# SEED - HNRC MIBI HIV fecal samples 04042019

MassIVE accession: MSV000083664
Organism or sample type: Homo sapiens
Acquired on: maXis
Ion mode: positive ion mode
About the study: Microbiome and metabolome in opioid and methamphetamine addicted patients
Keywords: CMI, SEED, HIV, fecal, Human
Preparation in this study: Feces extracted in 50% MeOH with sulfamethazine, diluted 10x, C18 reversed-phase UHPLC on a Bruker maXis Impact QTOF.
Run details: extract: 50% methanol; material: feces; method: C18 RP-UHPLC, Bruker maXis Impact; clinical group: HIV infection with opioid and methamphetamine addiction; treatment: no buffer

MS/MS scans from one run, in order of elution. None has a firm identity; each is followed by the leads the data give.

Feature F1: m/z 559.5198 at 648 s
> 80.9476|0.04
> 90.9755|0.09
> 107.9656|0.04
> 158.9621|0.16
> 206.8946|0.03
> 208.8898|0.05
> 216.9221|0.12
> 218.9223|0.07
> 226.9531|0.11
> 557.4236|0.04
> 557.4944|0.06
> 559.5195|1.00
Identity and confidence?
Likely inorganic or metal-containing ion. (p = 0.80)

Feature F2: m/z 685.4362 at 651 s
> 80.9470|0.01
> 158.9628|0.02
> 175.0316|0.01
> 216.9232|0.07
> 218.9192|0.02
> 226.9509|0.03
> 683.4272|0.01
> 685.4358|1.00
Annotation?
Ion formula C42H63NaO4P+; adduct and structure open. This ion alone may not settle the call.

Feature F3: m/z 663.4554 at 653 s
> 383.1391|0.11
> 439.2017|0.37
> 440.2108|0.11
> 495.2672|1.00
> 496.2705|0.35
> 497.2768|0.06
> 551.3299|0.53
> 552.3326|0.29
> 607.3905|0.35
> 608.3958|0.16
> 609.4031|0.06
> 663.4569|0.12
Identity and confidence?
Likely Tris(2,4-di-tert-butylphenyl)phosphate, CC(C)(C)c1ccc(OP(=O)(Oc2ccc(C(C)(C)C)cc2C(C)(C)C)Oc2ccc(C(C)(C)C)cc2C(C)(C)C)c(C(C)(C)C)c1 (C42H63O4P, [M+H]+). Class: Organic phosphoric acids and derivatives. (p = 0.84).
Ranked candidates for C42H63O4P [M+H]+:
- Tris(2,4-di-tert-butylphenyl)phosphate, CC(C)(C)c1ccc(OP(=O)(Oc2ccc(C(C)(C)C)cc2C(C)(C)C)Oc2ccc(C(C)(C)C)cc2C(C)(C)C)c(C(C)(C)C)c1: 84%
- other: 16%
Peak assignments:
- 663.4569: precursor
- 609.4031: C38H58O4P+ (loss of C4H6)
- 607.3905: C38H56O4P+ (loss of C4H8)
- 552.3326: C34H49O4P+•
- 440.2108: C26H33O4P+•
- 439.2017: C26H32O4P+
- 383.1391: C22H24O4P+

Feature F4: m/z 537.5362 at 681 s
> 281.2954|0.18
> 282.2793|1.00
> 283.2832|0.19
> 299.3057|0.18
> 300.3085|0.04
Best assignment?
[M+H]+ of C34H68N2O2; a weak lead is N-[2-(hexadecanoylamino)ethyl]hexadecanamide, CCCCCCCCCCCCCCCC(=O)NCCNC(=O)CCCCCCCCCCCCCCC or something close to it. Class: Fatty Acyls. (p = 0.68).
Ranked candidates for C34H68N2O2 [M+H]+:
- N-[2-(hexadecanoylamino)ethyl]hexadecanamide, CCCCCCCCCCCCCCCC(=O)NCCNC(=O)CCCCCCCCCCCCCCC: 68%
- other: 32%
Peak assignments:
- 299.3057: C18H39N2O+
- 282.2793: C18H36NO+
- 281.2954: C18H37N2+

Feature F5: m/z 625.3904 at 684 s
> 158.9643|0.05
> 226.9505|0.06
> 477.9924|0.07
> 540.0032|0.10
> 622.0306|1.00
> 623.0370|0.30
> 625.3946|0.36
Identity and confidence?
Ion formula C32H58NaO10+; adduct and structure open. This ion alone may not settle the call. Some main peaks are unassigned, so the spectrum may be mixed.

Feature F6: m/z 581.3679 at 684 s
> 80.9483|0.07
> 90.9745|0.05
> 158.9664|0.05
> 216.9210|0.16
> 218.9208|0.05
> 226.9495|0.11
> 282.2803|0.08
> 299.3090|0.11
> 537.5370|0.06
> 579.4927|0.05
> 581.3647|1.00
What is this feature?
Tentative composition C30H54NaO9+. This ion alone may not settle the call.

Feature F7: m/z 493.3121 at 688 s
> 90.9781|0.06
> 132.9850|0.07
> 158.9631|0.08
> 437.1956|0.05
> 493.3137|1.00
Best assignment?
Tentative composition C26H46NaO7+. This ion alone may not settle the call.

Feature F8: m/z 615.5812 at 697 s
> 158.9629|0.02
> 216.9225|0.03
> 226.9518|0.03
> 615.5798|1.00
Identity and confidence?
Likely inorganic or metal-containing ion. A better scan would help confirm this. (p = 0.78)
